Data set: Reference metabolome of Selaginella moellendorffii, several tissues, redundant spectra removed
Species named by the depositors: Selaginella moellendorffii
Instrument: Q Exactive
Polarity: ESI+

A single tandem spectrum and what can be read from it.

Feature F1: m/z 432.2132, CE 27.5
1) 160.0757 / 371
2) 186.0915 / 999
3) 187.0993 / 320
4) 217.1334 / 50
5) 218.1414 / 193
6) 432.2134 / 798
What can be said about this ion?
Formula candidates: C22H30N3O6+ (score 0.72, explains 97%). If right, neutral C22H29N3O6, [M+H]+. If C22H30N3O6+: assigned ions: 217.1334 C13H17N2O+, 186.0915 C12H12NO+, 160.0757 C10H10NO+.
